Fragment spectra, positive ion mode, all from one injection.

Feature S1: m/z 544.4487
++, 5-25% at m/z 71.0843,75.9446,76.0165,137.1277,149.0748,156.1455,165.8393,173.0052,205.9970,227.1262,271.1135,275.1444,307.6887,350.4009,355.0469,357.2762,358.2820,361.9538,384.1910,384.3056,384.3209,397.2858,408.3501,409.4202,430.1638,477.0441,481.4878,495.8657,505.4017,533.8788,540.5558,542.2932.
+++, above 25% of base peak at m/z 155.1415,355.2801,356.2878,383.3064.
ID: Ranked ion formulas (unconfirmed): C31H63NO4P+ 0.16. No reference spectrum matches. Elutes at 1354 s. Energy setting: 15.

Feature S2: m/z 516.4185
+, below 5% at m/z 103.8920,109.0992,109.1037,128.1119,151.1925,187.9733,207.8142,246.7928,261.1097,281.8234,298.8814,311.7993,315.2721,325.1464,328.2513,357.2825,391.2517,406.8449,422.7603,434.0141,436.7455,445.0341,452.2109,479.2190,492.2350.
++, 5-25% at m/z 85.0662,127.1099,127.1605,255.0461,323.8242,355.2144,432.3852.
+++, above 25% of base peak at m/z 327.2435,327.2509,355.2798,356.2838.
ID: Ranked ion formulas (unconfirmed): C29H59NO4P+ 0.78. Top candidate: [M+H]+ of C29H58NO4P. Under C29H59NO4P+: fragments: 127.1099 C8H15O+, 109.0992 C8H13+, 85.0662 C5H9O+. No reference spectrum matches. Elutes at 1368 s. Energy setting: 15.

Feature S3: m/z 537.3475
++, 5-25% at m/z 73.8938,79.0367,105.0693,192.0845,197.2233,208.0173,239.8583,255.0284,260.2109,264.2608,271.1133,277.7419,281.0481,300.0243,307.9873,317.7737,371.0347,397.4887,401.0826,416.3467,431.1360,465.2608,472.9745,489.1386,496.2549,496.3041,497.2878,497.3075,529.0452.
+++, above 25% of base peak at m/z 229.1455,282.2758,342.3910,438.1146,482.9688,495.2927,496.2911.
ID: Ion formula C29H54KO6+; adduct and structure open. Another ion of the same compound would help confirm this. Much of the strong signal is not assigned to this ion. Elutes at 1345 s. Energy setting: 15.

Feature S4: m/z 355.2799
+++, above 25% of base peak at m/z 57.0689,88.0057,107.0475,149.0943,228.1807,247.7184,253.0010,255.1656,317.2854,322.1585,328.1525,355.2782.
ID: Ion formula C21H39O4+; adduct and structure open. Possibly formed in the source. Much of the strong signal is not assigned to this ion. Elutes at 1345 s. Energy setting: 15.

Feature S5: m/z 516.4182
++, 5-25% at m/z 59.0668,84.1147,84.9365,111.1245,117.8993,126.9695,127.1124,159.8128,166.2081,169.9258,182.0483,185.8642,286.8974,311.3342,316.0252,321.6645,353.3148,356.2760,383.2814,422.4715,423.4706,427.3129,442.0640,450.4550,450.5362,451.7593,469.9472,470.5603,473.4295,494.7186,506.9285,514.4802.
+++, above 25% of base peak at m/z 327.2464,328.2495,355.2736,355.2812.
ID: Ion formula C29H58NO6+; adduct and structure open. A better scan would help confirm this. Much of the strong signal is not assigned to this ion. Elutes at 1336 s. Energy setting: 15.

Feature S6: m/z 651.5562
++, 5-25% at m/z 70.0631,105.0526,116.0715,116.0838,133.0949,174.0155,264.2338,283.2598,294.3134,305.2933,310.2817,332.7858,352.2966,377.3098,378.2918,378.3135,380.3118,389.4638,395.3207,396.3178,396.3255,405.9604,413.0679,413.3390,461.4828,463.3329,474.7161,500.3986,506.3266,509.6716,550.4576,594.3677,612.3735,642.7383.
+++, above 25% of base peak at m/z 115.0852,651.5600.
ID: No formula scored well. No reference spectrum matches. Elutes at 1340 s. Energy setting: 15.

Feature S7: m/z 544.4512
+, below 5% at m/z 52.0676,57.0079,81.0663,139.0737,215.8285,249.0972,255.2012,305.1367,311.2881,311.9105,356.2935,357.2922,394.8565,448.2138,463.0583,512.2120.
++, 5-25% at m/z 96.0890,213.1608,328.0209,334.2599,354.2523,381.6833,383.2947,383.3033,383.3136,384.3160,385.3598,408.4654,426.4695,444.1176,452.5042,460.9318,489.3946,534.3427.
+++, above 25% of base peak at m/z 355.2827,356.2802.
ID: Tentative composition C31H62NO6+. (p = 0.65). Elutes at 1342 s. Energy setting: 15.
Peaks: 426.4695 C28H60NO+ (C3H2O5 lost) | 383.3136 C23H43O4+ (C8H19NO2 lost) | 356.2802 C20H38NO4+ (C11H24O2 lost) | 355.2827 C21H39O4+ (C10H23NO2 lost) | 334.2599 C17H36NO5+ | 213.1608 C16H21+

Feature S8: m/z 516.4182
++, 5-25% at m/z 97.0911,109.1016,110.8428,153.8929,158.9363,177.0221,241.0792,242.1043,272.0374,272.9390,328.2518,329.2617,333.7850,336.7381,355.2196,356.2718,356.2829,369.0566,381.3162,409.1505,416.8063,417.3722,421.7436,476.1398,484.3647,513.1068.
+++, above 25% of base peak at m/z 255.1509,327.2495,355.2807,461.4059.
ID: Ion formula C29H58NO6+; adduct and structure open. Likely class: Glycerolipids. A better scan would help confirm this. (p = 0.95). Elutes at 1336 s. Energy setting: 15.
Peaks: 417.3722 C28H49O2+ (CH9NO4 lost) | 355.2807 C21H39O4+ (C8H19NO2 lost) | 327.2495 C19H35O4+ (C10H23NO2 lost) | 109.1016 C8H13+

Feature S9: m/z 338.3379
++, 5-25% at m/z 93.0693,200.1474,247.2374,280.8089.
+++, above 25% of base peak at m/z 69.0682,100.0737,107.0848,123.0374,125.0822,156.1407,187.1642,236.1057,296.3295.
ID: Tentative composition C22H44NO+. This spectrum alone may not be enough to confirm it. Elutes at 1350 s. Energy setting: 15.

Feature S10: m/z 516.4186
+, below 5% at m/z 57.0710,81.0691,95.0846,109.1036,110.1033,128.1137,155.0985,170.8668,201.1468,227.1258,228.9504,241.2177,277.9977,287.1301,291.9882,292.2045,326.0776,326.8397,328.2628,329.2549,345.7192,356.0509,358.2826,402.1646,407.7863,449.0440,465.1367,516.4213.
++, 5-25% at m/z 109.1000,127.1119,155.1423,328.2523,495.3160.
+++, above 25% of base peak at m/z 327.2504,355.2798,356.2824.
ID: Ion C29H58NO6+, likely [M+NH4]+ of C29H54O6; structure open. Likely class: Glycerolipids. A better scan would help confirm this. (p = 0.91). Elutes at 1358 s. Energy setting: 15.
Peaks: 516.4213 precursor | 355.2798 C21H39O4+ (C8H19NO2 lost) | 327.2504 C19H35O4+ (C10H23NO2 lost) | 155.1423 C10H19O+ | 127.1119 C8H15O+ | 109.1000 C8H13+ | 81.0691 C6H9+

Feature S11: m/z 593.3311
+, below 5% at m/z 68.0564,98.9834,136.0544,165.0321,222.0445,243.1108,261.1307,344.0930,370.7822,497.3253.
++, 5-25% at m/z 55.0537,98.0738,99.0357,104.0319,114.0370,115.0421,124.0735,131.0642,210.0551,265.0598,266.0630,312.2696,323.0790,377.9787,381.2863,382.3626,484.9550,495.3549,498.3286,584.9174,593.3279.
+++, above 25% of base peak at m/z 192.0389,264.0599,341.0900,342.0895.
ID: No formula scored well. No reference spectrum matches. Elutes at 1389 s. Energy setting: 15.

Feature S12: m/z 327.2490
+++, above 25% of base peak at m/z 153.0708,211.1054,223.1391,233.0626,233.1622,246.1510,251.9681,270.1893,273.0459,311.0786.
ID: Ion formula C19H35O4+; adduct and structure open. Possibly formed in the source. Much of the strong signal is not assigned to this ion. Elutes at 1348 s. Energy setting: 15.

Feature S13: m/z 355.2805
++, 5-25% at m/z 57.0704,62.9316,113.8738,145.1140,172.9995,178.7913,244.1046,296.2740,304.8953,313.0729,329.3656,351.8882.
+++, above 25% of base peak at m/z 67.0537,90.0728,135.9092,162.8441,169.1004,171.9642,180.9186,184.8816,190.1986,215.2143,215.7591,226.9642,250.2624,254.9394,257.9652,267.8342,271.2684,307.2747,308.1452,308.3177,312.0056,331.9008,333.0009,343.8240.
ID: Neutral losses: CH4S to 307.2747. No formula scored well. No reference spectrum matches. Elutes at 1335 s. Energy setting: 15.

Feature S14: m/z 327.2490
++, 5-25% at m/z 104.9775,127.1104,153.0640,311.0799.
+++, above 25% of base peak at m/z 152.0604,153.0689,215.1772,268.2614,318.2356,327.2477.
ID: Ion formula C19H35O4+; adduct and structure open. Possibly formed in the source. Much of the strong signal is not assigned to this ion. Elutes at 1348 s. Energy setting: 15.

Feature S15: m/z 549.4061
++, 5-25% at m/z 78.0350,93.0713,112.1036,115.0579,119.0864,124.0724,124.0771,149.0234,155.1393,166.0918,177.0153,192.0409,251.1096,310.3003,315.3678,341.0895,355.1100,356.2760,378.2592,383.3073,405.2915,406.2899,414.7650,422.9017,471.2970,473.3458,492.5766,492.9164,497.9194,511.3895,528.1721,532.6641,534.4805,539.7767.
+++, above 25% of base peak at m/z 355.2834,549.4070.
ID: No formula scored well. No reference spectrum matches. Elutes at 1310 s. Energy setting: 15.

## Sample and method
Instrument: Waters SYNAPT G2-S
